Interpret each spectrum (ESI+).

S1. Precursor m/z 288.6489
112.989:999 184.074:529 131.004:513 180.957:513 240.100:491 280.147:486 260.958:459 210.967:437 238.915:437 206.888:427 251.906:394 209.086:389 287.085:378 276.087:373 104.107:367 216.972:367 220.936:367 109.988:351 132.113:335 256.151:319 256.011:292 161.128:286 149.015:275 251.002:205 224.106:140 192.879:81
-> Unknown. RT 5.7 min.

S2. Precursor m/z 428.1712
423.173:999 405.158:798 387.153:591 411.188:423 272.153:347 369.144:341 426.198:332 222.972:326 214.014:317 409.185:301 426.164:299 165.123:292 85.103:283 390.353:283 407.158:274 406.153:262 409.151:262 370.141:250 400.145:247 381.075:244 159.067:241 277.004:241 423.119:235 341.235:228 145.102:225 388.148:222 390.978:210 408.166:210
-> Neutral losses: HF to 408.166. Small ions: 85.103 C6H13+. RT 5.8 min.

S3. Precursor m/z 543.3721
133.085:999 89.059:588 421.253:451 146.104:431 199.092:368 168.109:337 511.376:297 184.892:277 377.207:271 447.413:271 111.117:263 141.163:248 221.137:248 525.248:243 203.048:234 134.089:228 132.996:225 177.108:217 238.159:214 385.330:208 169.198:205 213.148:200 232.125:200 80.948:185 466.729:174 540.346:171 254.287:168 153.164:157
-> Small ions: 153.164 C11H21+, 141.163 C10H21+, 111.117 C8H15+, 89.059 C4H9O2+. RT 8.3 min.

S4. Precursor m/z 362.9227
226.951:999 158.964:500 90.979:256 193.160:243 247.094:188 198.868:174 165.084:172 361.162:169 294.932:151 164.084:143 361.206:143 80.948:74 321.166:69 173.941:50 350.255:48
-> Reads as inorganic or metal-containing ion. This scan alone may not settle the call. Estimated probability 0.55. RT 9.5 min.

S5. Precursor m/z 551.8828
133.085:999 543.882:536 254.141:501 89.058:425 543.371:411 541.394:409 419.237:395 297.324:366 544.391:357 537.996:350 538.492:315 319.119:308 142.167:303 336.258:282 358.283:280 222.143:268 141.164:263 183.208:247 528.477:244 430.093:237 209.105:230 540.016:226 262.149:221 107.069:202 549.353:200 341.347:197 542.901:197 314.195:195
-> Small ions: 141.164 C10H21+, 107.069 C4H11O3+, 89.058 C4H9O2+. RT 8.3 min.

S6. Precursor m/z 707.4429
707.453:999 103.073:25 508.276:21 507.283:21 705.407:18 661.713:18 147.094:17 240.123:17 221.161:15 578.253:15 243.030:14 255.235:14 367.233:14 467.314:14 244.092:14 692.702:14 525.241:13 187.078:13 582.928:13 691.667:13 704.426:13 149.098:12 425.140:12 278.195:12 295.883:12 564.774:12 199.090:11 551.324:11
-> Best ion formula, uncertain: C38H64N2O8P+. This ion alone may not settle the call. RT 6.3 min.

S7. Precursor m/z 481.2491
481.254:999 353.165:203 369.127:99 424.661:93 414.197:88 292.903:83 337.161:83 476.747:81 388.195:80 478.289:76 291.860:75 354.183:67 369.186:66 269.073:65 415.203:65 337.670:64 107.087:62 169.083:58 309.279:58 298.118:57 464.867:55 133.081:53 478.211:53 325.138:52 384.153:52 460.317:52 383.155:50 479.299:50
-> Small ions: 107.087 C8H11+. RT 6.4 min.

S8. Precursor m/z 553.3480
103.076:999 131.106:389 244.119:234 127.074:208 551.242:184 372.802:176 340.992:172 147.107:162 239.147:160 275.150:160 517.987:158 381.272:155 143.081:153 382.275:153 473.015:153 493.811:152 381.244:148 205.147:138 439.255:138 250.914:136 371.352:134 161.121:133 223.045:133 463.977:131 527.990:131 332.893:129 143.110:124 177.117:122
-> Unassigned. RT 5.3 min.

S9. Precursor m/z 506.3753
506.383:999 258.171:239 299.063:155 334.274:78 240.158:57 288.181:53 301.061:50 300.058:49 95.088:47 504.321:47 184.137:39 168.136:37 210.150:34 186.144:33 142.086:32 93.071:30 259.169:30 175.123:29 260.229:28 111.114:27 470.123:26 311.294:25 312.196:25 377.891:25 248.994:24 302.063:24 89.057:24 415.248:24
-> Small ions: 93.071 C7H9+. RT 7.1 min.

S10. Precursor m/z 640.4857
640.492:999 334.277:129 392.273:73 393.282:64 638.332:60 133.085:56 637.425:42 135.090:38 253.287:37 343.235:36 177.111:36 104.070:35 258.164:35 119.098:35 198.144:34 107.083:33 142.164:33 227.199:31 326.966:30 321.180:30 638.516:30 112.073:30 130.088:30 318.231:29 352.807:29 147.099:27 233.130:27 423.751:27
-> Small ions: 130.088 C6H12NO2+, 104.070 C4H10NO2+. RT 8.5 min.

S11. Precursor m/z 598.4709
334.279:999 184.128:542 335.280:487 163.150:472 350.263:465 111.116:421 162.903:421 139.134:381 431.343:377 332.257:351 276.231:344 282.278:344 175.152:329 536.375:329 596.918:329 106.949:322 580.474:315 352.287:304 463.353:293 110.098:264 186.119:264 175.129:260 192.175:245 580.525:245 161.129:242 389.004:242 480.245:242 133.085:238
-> Small ions: 163.150 C12H19+, 111.116 C8H15+, 110.098 C7H12N+. RT 8.9 min.

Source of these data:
Species: Homo sapiens
MS platform: maXis
Extract: ethanol-water 1:1
Method: C18 reverse phase, ESI positive, maXis
Material: facial skin swab
Clinical group: healthy
Project: Shiseido skin samples
MassIVE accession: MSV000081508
